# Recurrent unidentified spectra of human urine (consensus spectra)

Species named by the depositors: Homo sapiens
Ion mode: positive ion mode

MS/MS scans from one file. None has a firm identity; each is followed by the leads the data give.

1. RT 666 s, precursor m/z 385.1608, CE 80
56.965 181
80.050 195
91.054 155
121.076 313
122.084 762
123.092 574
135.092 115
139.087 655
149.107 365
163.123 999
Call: Likely formula C17H24N2O8 ([M+H]+, ion C17H25N2O8+). Estimated probability 0.82.
Possible structures for C17H24N2O8 [M+H]+ (probability): Cc1nc(C)c(C(=O)C(C)(C)OC2OC(C(=O)O)C(O)C(O)C2O)nc1C (in silico) 12% | not listed 88%
Peak formulas, by exact mass: 80.050: C5H6N+ | 91.054: C7H7+ | 121.076: C7H9N2+ | 122.084: C7H10N2+• | 123.092: C7H11N2+ | 135.092: C8H11N2+ | 139.087: C7H11N2O+ | 149.107: C9H13N2+ | 163.123: C10H15N2+

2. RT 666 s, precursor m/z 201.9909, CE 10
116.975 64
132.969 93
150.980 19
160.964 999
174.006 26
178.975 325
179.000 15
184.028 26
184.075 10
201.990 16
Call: Likely inorganic or metal-containing ion. Estimated probability 0.80.

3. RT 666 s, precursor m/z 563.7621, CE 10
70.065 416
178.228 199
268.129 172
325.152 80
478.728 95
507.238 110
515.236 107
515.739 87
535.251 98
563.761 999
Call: By mass alone: 70.065 C4H8N+.

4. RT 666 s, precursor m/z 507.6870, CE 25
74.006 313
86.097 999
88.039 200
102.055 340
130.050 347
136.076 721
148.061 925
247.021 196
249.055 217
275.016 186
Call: By mass alone: 148.061 C5H10NO4+, 136.076 C8H10NO+, 130.050 C5H8NO3+, 102.055 C4H8NO2+, 88.039 C3H6NO2+, 86.097 C5H12N+.

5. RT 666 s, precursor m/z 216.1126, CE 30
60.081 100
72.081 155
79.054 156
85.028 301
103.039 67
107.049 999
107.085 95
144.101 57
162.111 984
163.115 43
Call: By mass alone: 79.054 C6H7+, 72.081 C4H10N+, 60.081 C3H10N+.

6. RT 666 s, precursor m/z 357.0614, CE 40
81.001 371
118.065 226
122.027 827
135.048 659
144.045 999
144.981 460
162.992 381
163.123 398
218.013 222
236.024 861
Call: Likely formula C11H20N2O5S3 ([M+H]+, ion C11H21N2O5S3+). Likely class: Carboxylic acids and derivatives. This scan alone may not settle the call. Estimated probability 0.88.
Possible structures for C11H20N2O5S3 [M+H]+ (probability): CC(=O)NC(CSC(=S)NCCCCS(C)(=O)=O)C(=O)O (in silico) 13% | not listed 87%
Peak formulas, by exact mass: 81.001: CH5O2S+ | 118.065: C8H8N+ | 122.027: C3H8NO2S+ | 135.048: C5H11O2S+ | 144.045: C9H6NO+ | 163.123: C10H15N2+ | 218.013: C8H12NS3+ | 236.024: C8H14NOS3+

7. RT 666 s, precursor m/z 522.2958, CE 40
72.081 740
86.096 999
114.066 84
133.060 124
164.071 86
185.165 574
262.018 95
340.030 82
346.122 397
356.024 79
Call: By mass alone: 114.066 C4H8N3O+, 86.096 C5H12N+, 72.081 C4H10N+.

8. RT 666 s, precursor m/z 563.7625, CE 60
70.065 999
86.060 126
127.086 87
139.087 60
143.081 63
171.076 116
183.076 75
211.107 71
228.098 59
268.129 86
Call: By mass alone: 171.076 C7H11N2O3+, 139.087 C7H11N2O+, 127.086 C6H11N2O+, 86.060 C4H8NO+, 70.065 C4H8N+.

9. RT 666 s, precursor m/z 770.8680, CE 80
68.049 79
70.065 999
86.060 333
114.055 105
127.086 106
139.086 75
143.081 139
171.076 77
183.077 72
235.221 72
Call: By mass alone: 171.076 C7H11N2O3+, 143.081 C6H11N2O2+, 114.055 C5H8NO2+, 86.060 C4H8NO+, 70.065 C4H8N+, 68.049 C4H6N+.

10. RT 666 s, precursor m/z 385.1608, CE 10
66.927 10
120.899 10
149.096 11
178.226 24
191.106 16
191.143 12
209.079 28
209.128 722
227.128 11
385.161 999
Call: Likely formula C17H24N2O8 ([M+H]+, ion C17H25N2O8+). This scan alone may not settle the call. Estimated probability 0.78.
Possible structures for C17H24N2O8 [M+H]+ (probability): Cc1nc(C)c(C(=O)C(C)(C)OC2OC(C(=O)O)C(O)C(O)C2O)nc1C (in silico) 10% | not listed 90%
Peak formulas, by exact mass: 209.128: C11H17N2O2+ | 385.161: C17H25N2O8+ (precursor)

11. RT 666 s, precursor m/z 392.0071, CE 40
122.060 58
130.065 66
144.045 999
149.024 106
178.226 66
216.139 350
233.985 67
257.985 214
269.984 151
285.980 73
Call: By mass alone: 130.065 C9H8N+, 122.060 C7H8NO+.

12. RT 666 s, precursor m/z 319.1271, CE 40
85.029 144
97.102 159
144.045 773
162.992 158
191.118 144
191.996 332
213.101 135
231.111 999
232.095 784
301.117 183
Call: Likely formula C14H20N2O5 ([M+Na]+, ion C14H20N2NaO5+). Estimated probability 0.85.
Peak formulas, by exact mass: 85.029: C4H5O2+ | 97.102: C7H13+ | 144.045: C9H6NO+ | 191.118: C11H15N2O+ | 213.101: C11H14N2NaO+ | 231.111: C11H16N2NaO2+ (C3H4O3 lost) | 232.095: C11H15NNaO3+ (C3H5NO2 lost) | 301.117: C14H18N2NaO4+ (H2O lost)

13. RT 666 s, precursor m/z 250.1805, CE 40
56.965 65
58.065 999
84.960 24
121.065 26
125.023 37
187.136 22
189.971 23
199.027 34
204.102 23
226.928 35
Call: Tentatively N,O-Desmethyltramadol, CN(C)CC1CCCCC1(O)c1cccc(O)c1 (C15H23NO2, [M+H]+). Estimated probability 0.68.
Possible structures for C15H23NO2 [M+H]+ (probability): N,O-Desmethyltramadol, CN(C)CC1CCCCC1(O)c1cccc(O)c1 68% | not listed 32%
Peak formulas, by exact mass: 58.065: C3H8N+

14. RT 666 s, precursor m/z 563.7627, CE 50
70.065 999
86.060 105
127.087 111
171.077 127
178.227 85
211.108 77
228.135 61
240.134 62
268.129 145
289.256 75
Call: By mass alone: 171.077 C7H11N2O3+, 127.087 C6H11N2O+, 86.060 C4H8NO+, 70.065 C4H8N+.

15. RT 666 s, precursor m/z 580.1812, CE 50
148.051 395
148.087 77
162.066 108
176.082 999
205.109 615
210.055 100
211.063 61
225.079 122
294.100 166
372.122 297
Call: Tentative composition C25H31ClN5O9+. Estimated probability 0.82.
Peak formulas, by exact mass: 148.051: C7H6N3O+ | 148.087: C8H10N3+ | 162.066: C8H8N3O+ | 176.082: C9H10N3O+ | 205.109: C10H13N4O+ | 210.055: C13H8NO2+ | 211.063: C10H12ClN2O+ | 225.079: C11H14ClN2O+ | 294.100: C14H17ClN3O2+

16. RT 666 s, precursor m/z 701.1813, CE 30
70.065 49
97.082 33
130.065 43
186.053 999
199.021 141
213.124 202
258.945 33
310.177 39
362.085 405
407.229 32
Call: Tentative composition C30H34N2NaO16+. Estimated probability 0.83.
Possible structures for C15H17NO8 [2M+Na]+ (probability): 6-Hydroxy-5-methoxyindole glucuronide, COc1cc2cc[nH]c2cc1OC1OC(C(=O)O)C(O)C(O)C1O 7% | 5-Hydroxy-6-methoxyindole glucuronide, COc1cc2[nH]ccc2cc1OC1OC(C(=O)O)C(O)C(O)C1O 6% | not listed 87%
Peak formulas, by exact mass: 70.065: C4H8N+ | 130.065: C9H8N+ | 186.053: C9H9NNaO2+ | 199.021: C3H7N2O8+ | 213.124: C10H17N2O3+ | 362.085: C15H17NNaO8+

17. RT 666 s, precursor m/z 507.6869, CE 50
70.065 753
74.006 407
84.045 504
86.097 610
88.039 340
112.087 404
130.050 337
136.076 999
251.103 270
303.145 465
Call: By mass alone: 136.076 C8H10NO+, 130.050 C5H8NO3+, 112.087 C5H10N3+, 88.039 C3H6NO2+, 86.097 C5H12N+, 84.045 C4H6NO+, 70.065 C4H8N+.

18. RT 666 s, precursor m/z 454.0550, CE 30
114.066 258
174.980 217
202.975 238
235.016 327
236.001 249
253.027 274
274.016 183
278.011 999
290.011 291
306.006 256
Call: By mass alone: 114.066 C4H8N3O+.

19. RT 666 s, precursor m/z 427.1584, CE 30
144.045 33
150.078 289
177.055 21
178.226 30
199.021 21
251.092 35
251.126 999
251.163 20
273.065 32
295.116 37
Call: Likely formula C18H28O10 ([M+Na]+, ion C18H28NaO10+). Estimated probability 0.86.
Peak formulas, by exact mass: 251.126: C12H20NaO4+

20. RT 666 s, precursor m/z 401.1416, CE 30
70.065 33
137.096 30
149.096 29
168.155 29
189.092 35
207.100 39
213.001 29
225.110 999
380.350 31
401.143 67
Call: Tentative composition C16H26NaO10+. This scan alone may not settle the call. Estimated probability 0.72.
Peak formulas, by exact mass: 225.110: C10H18NaO4+ | 401.143: C16H26NaO10+ (precursor)

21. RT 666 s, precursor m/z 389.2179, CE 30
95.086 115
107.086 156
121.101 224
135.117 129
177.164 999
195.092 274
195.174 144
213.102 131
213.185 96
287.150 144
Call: Likely formula C19H32O8 ([M+H]+, ion C19H33O8+). Estimated probability 0.71.
Peak formulas, by exact mass: 95.086: C7H11+ | 107.086: C8H11+ | 121.101: C9H13+ | 135.117: C10H15+ | 177.164: C13H21+ | 195.174: C13H23O+ | 213.185: C13H25O2+ | 287.150: C14H23O6+

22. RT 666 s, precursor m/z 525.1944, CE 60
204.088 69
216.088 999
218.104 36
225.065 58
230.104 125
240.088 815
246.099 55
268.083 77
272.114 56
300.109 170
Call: [M+H]+ of C21H28N6O10; a weak lead is COC(=O)NC(C(=O)OC)C(O)Cc1c(C)nc2n(C)c3c(ncn3C3OC(CO)C(O)C3O)c(=O)n12 or something close to it. Estimated probability 0.51.
Possible structures for C21H28N6O10 [M+H]+ (probability): COC(=O)NC(C(=O)OC)C(O)Cc1c(C)nc2n(C)c3c(ncn3C3OC(CO)C(O)C3O)c(=O)n12 34% | not listed 66%
Peak formulas, by exact mass: 204.088: C9H10N5O+ | 216.088: C10H10N5O+ | 230.104: C11H12N5O+ | 240.088: C12H10N5O+ | 246.099: C11H12N5O2+ | 268.083: C13H10N5O2+ | 272.114: C13H14N5O2+

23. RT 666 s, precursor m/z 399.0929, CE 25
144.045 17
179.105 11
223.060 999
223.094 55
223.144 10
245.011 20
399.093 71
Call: Tentative composition C17H19O11+. Estimated probability 0.69.
Peak formulas, by exact mass: 223.060: C11H11O5+ | 399.093: C17H19O11+ (precursor)

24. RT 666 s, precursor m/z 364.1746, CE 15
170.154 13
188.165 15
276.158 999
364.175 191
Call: Tentative composition C19H26NO6+. May be an in-source fragment.

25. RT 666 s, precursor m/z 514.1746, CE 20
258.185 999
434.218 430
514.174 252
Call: Tentative composition C23H32NO10S+. Estimated probability 0.66.
Peak formulas, by exact mass: 258.185: C17H24NO+ | 434.218: C23H32NO7+ (SO3 lost) | 514.174: C23H32NO10S+ (precursor)

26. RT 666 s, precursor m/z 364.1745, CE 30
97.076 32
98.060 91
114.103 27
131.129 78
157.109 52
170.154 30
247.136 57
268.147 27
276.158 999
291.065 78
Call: Tentative composition C19H26NO6+. May be an in-source fragment.

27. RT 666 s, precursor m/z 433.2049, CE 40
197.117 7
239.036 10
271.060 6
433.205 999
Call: Ion formula C18H34NaO10+; adduct and structure open. This ion alone may not settle the call.

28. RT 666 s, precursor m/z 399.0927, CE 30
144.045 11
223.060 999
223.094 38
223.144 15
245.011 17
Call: Likely formula C17H18O11 ([M+H]+, ion C17H19O11+). Estimated probability 0.80.
Peak formulas, by exact mass: 223.060: C11H11O5+

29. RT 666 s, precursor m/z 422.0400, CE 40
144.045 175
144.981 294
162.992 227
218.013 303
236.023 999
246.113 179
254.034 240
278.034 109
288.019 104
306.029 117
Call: Ranked ion formulas (unconfirmed): C16H18FKN3O3S2+ (97% of fragment height).

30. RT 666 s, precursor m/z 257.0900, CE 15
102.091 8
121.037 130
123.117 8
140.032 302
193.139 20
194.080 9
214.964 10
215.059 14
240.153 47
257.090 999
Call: Tentative composition C12H14N2NaO3+. Estimated probability 0.56.
Peak formulas, by exact mass: 121.037: C4H6N2NaO+ | 140.032: C4H7NNaO3+ | 257.090: C12H14N2NaO3+ (precursor)

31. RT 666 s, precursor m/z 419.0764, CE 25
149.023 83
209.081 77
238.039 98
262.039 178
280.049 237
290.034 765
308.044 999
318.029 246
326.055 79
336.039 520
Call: Ranked ion formulas (unconfirmed): C15H19N2O10S+ (100% of fragment height). If right, neutral C15H18N2O10S, [M+H]+. Under C15H19N2O10S+: main product ions: 336.039 C11H14NO9S+, 326.055 C10H16NO9S+, 318.029 C11H12NO8S+, 308.044 C10H14NO8S+, 290.034 C10H12NO7S+, 280.049 C9H14NO7S+, 262.039 C9H12NO6S+, 238.039 C7H12NO6S+, 209.081 C11H13O4+, 149.023 C8H5O3+. Mass differences fit C5H7NO3 to 290.034.

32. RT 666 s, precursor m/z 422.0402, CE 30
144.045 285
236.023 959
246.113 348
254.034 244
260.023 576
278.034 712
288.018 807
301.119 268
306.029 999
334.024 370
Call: Ranked ion formulas (unconfirmed): C16H18FKN3O3S2+ (93% of fragment height).

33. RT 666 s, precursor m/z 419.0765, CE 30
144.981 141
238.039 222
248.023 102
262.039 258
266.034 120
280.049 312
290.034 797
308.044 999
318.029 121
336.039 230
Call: Likely metal adduct ion. Estimated probability 0.59.

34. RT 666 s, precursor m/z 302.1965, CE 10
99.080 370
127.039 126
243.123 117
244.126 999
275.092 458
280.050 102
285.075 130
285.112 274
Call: Tentative composition C15H28NO5+. Some main peaks are unassigned, so the spectrum may be mixed.
